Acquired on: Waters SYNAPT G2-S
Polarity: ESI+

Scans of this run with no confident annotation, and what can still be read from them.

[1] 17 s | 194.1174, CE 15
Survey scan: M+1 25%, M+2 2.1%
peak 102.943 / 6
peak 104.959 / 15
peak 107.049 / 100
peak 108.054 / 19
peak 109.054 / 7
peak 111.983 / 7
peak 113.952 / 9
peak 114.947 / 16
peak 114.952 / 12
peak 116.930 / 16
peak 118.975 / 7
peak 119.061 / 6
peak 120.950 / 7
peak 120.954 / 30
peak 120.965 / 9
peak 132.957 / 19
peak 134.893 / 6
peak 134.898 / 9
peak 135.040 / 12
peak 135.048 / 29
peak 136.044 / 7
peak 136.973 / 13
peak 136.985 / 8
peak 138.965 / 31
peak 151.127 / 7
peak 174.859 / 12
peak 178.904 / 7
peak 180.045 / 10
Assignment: Ion formula probably C11H16NO2+. Much of the strong signal is not assigned to this ion.

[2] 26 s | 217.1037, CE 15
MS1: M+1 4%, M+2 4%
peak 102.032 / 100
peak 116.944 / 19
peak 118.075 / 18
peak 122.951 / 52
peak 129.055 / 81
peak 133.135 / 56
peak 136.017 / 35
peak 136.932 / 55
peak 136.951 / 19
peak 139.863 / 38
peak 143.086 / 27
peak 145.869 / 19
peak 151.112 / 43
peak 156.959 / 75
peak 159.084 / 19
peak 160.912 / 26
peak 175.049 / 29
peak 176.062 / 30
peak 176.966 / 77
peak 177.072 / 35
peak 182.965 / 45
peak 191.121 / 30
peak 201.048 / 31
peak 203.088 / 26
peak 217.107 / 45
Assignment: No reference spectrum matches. No formula scored well.

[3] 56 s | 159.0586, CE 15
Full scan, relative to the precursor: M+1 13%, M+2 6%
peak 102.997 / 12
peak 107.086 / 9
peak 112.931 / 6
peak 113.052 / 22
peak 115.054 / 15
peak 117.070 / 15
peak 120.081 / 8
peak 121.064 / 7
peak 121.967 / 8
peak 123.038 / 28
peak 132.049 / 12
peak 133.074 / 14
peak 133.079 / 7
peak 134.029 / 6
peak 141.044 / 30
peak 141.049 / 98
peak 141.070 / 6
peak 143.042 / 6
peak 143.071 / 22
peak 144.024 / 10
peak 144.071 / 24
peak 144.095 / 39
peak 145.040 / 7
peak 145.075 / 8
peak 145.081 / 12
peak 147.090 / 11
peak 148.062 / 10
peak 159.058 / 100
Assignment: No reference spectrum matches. No formula scored well. Precursor loses H2O to 141.049, HCN to 132.049, 2 H2O to 123.038, C4H8 to 102.997.

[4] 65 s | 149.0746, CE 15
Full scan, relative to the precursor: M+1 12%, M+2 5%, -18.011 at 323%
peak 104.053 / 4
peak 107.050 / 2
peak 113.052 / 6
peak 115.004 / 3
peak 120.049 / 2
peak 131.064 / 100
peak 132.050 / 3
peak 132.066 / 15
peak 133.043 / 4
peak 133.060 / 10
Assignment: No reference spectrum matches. Tentative formulas, best first: C5H13N2OS+ (score 0.27, explains 40%). Precursor loses H2O to 131.064.

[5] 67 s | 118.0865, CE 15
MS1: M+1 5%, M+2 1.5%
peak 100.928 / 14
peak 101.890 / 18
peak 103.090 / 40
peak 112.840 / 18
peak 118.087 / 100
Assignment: Ion formula probably C5H12NO2+. A better scan would help confirm this.

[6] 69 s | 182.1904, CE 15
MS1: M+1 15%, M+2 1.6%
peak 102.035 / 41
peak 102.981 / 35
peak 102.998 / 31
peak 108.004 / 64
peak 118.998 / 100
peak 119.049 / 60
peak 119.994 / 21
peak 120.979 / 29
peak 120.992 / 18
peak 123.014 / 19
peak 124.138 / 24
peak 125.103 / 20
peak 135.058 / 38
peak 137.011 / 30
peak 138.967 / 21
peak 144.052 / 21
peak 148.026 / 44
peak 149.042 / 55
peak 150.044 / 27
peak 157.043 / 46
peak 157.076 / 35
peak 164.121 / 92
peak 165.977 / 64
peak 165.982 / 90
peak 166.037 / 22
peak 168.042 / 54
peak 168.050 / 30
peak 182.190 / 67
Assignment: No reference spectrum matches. No formula scored well.

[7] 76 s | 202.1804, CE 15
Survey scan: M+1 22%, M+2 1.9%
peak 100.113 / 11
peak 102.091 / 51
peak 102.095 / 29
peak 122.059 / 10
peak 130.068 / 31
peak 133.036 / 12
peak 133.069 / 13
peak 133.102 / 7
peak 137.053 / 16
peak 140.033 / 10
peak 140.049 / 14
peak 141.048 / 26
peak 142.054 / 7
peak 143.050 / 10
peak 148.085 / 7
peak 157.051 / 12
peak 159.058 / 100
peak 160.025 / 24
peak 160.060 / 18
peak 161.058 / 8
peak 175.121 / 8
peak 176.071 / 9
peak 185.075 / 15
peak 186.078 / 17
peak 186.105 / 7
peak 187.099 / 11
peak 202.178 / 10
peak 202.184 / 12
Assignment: Ion formula probably C11H24NO2+. The call may need more than this one scan. Much of the strong signal is not assigned to this ion.

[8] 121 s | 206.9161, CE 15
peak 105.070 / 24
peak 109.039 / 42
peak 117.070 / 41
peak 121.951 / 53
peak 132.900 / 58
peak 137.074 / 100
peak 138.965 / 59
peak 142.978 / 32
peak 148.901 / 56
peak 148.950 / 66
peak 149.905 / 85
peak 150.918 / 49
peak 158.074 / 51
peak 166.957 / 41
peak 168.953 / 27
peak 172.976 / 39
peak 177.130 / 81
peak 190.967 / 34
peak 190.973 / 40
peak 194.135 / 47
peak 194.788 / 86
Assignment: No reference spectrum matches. No formula scored well. The spectrum may be mixed.

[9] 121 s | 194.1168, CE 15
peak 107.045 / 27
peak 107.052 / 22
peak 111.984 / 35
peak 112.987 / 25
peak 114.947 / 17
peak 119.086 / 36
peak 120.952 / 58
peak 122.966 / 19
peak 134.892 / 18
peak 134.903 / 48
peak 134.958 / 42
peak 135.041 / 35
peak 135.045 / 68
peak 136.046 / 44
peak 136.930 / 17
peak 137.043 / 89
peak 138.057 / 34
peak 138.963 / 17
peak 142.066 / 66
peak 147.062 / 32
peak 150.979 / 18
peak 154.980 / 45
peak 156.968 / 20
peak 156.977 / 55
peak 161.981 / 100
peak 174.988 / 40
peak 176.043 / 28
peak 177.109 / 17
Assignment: Ion formula probably C11H16NO2+. Much of the strong signal is not assigned to this ion. The spectrum may be mixed.

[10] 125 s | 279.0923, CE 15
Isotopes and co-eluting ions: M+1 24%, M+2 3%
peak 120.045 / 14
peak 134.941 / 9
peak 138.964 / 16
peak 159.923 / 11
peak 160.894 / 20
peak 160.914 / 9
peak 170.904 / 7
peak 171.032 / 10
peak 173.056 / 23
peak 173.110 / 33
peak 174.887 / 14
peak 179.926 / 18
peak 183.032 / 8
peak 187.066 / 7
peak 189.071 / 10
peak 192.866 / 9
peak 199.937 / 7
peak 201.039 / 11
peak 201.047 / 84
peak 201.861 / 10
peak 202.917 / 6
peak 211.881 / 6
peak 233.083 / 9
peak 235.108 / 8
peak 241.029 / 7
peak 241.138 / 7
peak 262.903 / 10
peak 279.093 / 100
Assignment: [M+H]+ of C18H15OP; best candidate, uncertain: Triphenylphosphine oxide, O=P(c1ccccc1)(c1ccccc1)c1ccccc1.

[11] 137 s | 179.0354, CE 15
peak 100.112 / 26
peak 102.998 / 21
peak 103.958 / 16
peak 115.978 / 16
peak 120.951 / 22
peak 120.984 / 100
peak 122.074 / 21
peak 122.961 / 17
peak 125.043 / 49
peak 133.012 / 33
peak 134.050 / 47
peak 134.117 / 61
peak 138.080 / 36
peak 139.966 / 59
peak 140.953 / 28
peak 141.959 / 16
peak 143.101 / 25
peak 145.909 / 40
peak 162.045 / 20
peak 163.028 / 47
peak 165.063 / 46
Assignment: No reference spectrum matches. No formula scored well. The spectrum may be mixed.

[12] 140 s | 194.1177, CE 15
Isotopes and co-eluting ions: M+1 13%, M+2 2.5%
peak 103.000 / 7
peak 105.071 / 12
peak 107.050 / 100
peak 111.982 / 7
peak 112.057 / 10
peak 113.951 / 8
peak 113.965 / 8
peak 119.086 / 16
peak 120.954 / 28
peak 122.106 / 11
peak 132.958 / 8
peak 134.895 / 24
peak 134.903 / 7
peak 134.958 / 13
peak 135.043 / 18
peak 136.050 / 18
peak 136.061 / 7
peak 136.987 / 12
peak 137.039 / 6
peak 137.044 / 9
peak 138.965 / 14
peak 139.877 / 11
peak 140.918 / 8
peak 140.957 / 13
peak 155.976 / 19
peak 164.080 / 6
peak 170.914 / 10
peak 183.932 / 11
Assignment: Ion formula probably C11H16NO2+. Much of the strong signal is not assigned to this ion.

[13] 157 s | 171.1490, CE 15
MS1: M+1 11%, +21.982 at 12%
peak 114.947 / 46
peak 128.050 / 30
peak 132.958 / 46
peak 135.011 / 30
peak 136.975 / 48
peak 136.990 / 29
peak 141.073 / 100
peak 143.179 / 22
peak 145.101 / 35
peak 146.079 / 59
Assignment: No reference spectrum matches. No formula scored well.

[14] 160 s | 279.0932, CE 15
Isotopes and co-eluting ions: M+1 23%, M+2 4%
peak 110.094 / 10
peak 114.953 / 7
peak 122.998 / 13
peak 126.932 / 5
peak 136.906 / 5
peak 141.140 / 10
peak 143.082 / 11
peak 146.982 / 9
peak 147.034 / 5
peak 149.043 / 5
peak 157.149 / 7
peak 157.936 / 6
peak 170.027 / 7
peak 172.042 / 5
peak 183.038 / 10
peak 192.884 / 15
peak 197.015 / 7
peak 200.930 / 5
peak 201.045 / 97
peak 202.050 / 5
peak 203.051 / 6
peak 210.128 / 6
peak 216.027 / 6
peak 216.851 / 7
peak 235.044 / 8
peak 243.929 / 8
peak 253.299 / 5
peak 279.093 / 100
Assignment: Ion formula probably C18H16OP+.

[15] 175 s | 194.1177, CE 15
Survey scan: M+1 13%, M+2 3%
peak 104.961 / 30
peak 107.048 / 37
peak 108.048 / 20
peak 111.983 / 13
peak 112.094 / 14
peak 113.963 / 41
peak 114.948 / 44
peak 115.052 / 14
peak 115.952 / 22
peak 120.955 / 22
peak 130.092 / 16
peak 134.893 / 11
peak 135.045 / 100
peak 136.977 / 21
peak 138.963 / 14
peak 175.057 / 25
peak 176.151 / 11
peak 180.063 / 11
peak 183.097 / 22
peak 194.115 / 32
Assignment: Ion formula probably C11H16NO2+. The call may need more than this one scan. Much of the strong signal is not assigned to this ion.
